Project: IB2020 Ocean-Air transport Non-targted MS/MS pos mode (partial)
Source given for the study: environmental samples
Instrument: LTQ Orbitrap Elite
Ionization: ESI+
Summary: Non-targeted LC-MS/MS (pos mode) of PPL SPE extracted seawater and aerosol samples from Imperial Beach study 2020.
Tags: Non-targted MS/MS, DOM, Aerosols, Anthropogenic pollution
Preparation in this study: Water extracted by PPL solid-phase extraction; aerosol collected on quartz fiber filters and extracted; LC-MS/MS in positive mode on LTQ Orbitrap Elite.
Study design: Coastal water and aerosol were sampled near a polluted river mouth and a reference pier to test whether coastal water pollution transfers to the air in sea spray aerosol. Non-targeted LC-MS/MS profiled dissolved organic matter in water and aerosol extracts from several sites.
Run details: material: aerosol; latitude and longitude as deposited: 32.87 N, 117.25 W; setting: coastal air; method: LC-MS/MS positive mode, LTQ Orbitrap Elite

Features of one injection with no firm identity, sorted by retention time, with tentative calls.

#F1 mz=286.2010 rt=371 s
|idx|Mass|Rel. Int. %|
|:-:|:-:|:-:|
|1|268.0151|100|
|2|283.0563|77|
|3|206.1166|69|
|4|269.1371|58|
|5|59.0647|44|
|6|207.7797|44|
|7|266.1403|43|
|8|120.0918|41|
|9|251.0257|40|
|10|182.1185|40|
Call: Composition C15H28NO4+; not identified further. This scan alone may not settle the call.

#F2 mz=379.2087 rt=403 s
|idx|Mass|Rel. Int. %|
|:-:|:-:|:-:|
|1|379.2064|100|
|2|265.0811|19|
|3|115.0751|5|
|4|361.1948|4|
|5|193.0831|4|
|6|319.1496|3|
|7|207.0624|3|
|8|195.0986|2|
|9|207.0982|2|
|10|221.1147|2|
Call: Fragments with one fitting formula: 115.0751 C6H11O2+.

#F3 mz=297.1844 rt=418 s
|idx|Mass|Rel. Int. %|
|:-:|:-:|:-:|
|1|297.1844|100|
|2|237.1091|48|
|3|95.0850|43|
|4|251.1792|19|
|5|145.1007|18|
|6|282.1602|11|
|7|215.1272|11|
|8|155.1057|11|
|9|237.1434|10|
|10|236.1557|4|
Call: Composition C20H25O2+; not identified further. This scan alone may not settle the call. Estimated probability 0.97.
Annotated peaks: 297.1844 C20H25O2+ (precursor); 282.1602 C19H22O2+•; 251.1792 C19H23+ loss of CH2O2; 155.1057 C9H15O2+; 145.1007 C11H13+; 95.0850 C7H11+

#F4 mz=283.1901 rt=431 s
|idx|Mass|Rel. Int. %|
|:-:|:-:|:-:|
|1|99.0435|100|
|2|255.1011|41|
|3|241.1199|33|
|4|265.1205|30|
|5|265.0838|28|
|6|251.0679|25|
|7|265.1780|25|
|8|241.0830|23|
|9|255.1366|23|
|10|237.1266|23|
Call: Likely formula C16H26O4 ([M+H]+, ion C16H27O4+).

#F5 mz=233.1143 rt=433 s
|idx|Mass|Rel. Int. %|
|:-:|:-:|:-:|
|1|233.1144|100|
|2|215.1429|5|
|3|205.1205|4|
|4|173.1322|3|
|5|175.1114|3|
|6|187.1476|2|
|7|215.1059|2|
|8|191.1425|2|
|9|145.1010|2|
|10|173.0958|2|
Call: Ion formula probably C12H18NaO3+. This spectrum alone may not be enough to confirm it.

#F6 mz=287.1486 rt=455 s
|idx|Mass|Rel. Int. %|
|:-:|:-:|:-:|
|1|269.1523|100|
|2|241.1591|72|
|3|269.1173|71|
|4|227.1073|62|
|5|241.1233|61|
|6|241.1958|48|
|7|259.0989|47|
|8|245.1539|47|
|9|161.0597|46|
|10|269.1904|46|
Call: Unassigned.

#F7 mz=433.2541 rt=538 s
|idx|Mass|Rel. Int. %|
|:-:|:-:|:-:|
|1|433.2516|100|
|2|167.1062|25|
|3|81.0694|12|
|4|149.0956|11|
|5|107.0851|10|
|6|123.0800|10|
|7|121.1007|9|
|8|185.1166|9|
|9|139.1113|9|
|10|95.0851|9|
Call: Fragments with one fitting formula: 149.0956 C10H13O+, 139.1113 C9H15O+, 123.0800 C8H11O+, 121.1007 C9H13+, 107.0851 C8H11+, 95.0851 C7H11+, 81.0694 C6H9+. Tentative formulas, best first: C20H37N2O8+ (score 0.19, explains 81%).

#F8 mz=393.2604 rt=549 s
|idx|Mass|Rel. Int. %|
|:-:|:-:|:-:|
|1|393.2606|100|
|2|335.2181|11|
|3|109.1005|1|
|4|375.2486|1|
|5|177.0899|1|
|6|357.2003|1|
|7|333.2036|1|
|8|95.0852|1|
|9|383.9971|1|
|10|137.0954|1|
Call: Ion formula probably C21H38NaO5+. Estimated probability 0.61.
Annotated peaks: 393.2606 C21H38NaO5+ (precursor); 375.2486 C21H36NaO4+ loss of H2O; 335.2181 C18H32NaO4+ loss of C3H6O; 333.2036 C18H30NaO4+ loss of C3H8O; 177.0899 C11H13O2+; 137.0954 C9H13O+; 109.1005 C8H13+; 95.0852 C7H11+

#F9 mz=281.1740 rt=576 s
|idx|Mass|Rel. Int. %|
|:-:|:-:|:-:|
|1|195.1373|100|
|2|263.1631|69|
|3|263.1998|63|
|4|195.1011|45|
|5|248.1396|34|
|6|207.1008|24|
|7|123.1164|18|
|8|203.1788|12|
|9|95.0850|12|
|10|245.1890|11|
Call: Likely formula C16H24O4 ([M+H]+, ion C16H25O4+). Estimated probability 0.76.
Annotated peaks: 263.1631 C16H23O3+ loss of H2O; 248.1396 C15H20O3+•; 207.1008 C12H15O3+ loss of C4H10O; 203.1788 C15H23+ loss of CH2O4; 195.1373 C12H19O2+ loss of C4H6O2; 195.1011 C11H15O3+ loss of C5H10O; 123.1164 C9H15+; 95.0850 C7H11+

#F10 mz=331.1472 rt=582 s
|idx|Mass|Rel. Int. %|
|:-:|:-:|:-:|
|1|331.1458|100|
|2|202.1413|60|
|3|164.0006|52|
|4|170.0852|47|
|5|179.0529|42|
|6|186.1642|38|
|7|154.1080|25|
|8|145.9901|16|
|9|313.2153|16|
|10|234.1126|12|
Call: Fragments with one fitting formula: 154.1080 C6H12N5+.

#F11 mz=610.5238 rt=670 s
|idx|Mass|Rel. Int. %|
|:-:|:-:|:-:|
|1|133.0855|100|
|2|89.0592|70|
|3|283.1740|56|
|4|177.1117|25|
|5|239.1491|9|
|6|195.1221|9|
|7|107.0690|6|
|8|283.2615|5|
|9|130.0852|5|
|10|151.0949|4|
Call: Ion formula probably C33H72NO8+. Estimated probability 0.53.
Annotated peaks: 283.2615 C18H35O2+; 283.1740 C12H27O7+; 239.1491 C10H23O6+; 195.1221 C8H19O5+; 107.0690 C4H11O3+

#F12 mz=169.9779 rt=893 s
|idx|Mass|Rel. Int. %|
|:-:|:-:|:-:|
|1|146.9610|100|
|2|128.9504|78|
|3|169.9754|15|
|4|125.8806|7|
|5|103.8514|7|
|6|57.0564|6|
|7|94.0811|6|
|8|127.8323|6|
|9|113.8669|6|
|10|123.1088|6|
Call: Likely inorganic or metal-containing ion. Estimated probability 0.65.
